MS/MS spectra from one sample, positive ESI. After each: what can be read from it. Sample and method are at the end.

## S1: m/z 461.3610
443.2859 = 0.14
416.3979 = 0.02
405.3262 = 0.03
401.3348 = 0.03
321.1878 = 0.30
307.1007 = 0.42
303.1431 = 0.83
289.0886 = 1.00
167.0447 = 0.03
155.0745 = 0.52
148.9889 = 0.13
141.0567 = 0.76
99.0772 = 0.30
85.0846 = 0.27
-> Ion formula probably C29H49O4+. This scan alone may not settle the call. Much of the strong signal is not assigned to this ion. Retention time: 51.1 min.

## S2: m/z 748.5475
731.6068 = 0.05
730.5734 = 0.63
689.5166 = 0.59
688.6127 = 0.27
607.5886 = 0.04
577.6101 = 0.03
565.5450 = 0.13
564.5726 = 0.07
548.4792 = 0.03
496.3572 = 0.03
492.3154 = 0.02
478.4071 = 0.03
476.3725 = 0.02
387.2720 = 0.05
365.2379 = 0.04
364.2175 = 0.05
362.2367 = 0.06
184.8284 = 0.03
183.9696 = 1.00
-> Ion formula probably C40H79NO9P+. This scan alone may not settle the call. Much of the strong signal is not assigned to this ion. Retention time: 51.1 min.

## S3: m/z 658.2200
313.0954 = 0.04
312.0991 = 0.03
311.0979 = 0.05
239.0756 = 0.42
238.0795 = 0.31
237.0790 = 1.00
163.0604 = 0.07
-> Ranked ion formulas (unconfirmed): C29H37N3NaO13+ (100% of fragment height). Retention time: 51.3 min.

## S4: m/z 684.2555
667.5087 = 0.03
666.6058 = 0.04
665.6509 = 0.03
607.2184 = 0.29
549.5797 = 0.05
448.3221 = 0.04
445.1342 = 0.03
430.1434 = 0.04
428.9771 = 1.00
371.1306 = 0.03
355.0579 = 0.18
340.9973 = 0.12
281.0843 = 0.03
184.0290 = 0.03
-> Likely siloxane background ion. This scan alone may not settle the call. Retention time: 51.3 min.

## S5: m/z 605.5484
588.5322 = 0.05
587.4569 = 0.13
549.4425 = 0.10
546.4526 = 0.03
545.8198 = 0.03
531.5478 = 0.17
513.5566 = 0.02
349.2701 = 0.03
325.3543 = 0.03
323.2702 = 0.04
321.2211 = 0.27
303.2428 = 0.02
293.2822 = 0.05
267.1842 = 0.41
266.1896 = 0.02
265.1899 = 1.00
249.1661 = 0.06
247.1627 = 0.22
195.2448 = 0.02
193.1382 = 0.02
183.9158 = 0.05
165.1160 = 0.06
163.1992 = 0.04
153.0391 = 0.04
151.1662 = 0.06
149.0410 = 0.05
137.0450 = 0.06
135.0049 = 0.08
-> Ion formula C39H73O4+; adduct and structure open. This scan alone may not settle the call. Retention time: 51.4 min.

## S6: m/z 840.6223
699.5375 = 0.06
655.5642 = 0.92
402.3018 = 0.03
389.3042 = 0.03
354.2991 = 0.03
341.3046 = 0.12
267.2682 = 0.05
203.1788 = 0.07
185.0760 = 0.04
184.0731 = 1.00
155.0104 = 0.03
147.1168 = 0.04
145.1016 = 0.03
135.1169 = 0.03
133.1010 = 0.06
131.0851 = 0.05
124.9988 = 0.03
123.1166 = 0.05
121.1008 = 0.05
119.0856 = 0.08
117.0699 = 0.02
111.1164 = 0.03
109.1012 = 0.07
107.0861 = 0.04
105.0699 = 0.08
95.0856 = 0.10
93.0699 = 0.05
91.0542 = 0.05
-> Low-mass fragments fit 133.1010 C10H13+, 131.0851 C10H11+, 121.1008 C9H13+, 119.0856 C9H11+, 109.1012 C8H13+, 105.0699 C8H9+, 95.0856 C7H11+, 93.0699 C7H9+, 91.0542 C7H7+. Retention time: 51.5 min.

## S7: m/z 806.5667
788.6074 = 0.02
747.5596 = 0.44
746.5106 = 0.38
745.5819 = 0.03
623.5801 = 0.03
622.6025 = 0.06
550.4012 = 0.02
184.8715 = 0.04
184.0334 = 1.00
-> Ion formula probably C46H81NO8P+. This scan alone may not settle the call. Retention time: 51.9 min.

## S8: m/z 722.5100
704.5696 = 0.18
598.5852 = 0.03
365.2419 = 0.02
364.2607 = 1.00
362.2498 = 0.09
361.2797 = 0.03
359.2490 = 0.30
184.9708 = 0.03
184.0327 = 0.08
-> Ion formula C41H73NO7P+; adduct and structure open. Class: Glycerophospholipids. This scan alone may not settle the call. Retention time: 52.0 min.
Annotated peaks: 364.2607 = C18H39NO4P+

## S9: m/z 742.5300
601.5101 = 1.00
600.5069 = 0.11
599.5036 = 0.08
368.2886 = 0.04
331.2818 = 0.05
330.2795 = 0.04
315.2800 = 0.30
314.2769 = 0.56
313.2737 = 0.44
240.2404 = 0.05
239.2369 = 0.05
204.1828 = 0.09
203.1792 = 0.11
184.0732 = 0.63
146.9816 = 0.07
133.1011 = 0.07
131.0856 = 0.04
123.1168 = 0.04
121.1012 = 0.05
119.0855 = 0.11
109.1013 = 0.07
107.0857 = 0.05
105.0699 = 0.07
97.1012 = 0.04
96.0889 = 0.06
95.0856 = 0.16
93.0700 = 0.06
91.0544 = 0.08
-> Ion formula probably C41H75NO8P+. The selected precursor is its M+2 isotope peak. Retention time: 52.1 min.

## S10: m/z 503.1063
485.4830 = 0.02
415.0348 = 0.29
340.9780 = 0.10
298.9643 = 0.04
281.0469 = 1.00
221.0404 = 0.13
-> Likely siloxane background ion. Retention time: 52.3 min.

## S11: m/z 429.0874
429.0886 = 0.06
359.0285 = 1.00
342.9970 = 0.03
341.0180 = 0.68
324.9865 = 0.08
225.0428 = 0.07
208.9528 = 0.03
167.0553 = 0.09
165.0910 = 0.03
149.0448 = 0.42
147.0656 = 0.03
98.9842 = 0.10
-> Likely siloxane background ion. Retention time: 52.4 min.

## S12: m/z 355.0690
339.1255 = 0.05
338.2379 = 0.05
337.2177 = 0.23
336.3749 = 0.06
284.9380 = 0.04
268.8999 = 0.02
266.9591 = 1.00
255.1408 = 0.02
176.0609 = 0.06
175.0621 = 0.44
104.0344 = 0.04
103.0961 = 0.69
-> Likely siloxane background ion. This scan alone may not settle the call. Retention time: 52.4 min.

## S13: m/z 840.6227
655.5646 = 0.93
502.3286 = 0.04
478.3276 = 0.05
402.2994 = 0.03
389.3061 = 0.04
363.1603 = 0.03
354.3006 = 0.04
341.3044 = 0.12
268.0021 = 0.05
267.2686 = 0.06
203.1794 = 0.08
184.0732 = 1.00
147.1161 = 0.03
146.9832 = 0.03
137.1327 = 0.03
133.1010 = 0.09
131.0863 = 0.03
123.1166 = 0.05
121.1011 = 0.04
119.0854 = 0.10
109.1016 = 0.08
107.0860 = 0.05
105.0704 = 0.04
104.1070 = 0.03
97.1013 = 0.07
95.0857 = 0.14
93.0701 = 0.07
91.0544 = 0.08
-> Low-mass fragments fit 133.1010 C10H13+, 123.1166 C9H15+, 119.0854 C9H11+, 109.1016 C8H13+, 97.1013 C7H13+, 95.0857 C7H11+, 93.0701 C7H9+, 91.0544 C7H7+. Retention time: 52.6 min.

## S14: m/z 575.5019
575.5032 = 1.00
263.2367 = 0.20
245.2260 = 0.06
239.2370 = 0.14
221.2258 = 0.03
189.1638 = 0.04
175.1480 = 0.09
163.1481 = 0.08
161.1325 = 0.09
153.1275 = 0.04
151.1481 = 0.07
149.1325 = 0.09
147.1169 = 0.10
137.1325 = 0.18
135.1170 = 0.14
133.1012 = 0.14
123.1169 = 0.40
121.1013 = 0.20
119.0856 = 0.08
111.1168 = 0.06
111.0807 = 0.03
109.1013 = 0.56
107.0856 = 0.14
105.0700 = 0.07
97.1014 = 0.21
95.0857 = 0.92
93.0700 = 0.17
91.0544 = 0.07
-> Ion formula probably C37H67O4+. Retention time: 52.6 min.
Annotated peaks: 575.5032 = C37H67O4+ (precursor); 263.2367 = C18H31O+; 245.2260 = C18H29+; 239.2370 = C16H31O+; 189.1638 = C14H21+; 175.1480 = C13H19+; 163.1481 = C12H19+; 161.1325 = C12H17+; 153.1275 = C10H17O+; 151.1481 = C11H19+; 149.1325 = C11H17+; 147.1169 = C11H15+; 137.1325 = C10H17+; 135.1170 = C10H15+; 133.1012 = C10H13+; 123.1169 = C9H15+; 121.1013 = C9H13+; 119.0856 = C9H11+; 111.1168 = C8H15+; 109.1013 = C8H13+; 107.0856 = C8H11+; 105.0700 = C8H9+; 97.1014 = C7H13+; 95.0857 = C7H11+; 93.0700 = C7H9+; 91.0544 = C7H7+

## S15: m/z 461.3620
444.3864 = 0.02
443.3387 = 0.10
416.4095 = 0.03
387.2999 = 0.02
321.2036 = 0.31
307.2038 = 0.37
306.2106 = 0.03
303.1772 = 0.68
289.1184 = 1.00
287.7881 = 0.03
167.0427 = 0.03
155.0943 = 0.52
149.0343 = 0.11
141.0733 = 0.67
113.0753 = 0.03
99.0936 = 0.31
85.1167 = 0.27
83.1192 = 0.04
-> Ion formula C29H49O4+; adduct and structure open. This scan alone may not settle the call. Much of the strong signal is not assigned to this ion. Retention time: 52.7 min.

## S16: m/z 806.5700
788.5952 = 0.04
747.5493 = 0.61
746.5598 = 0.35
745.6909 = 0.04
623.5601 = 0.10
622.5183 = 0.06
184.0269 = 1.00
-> Ion formula probably C46H81NO8P+. This scan alone may not settle the call. Retention time: 52.9 min.

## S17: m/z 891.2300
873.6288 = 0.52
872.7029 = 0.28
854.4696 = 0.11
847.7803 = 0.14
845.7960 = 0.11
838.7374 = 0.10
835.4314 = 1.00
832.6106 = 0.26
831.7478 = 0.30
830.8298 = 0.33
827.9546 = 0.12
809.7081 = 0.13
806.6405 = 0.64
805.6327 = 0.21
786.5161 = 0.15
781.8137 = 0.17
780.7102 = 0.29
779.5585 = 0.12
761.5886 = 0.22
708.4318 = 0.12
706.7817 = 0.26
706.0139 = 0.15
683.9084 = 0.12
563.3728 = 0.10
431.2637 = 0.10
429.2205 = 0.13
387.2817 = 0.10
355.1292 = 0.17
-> Ion formula probably C42H44NaO20+. Much of the strong signal is not assigned to this ion. Retention time: 53.0 min.

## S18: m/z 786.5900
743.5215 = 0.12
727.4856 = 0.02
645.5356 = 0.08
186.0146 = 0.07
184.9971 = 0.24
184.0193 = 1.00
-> Ion formula probably C44H83NO8P+. The selected precursor is its M+2 isotope peak. Retention time: 53.0 min.

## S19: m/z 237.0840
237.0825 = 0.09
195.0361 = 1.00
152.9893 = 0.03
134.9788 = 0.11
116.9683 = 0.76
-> Probably not a sample metabolite as such: calcium adduct ion, CaC8H21O3S+. Retention time: 53.1 min.

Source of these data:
Organism: Mus musculus
MS platform: LTQ Orbitrap Velos
Preparation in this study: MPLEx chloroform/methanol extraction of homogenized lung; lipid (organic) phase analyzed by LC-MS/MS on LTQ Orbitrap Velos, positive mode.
Study design: Mouse lungs were collected after infection with wild-type H7N9 influenza virus, mutant H7N9 viruses or mock inoculum. Lipidomics was measured at 1, 2, 4 and 7 days post infection to follow the host lipid response over time.
Method: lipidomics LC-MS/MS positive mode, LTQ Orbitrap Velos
Material: lung
Time: 2 days
Title: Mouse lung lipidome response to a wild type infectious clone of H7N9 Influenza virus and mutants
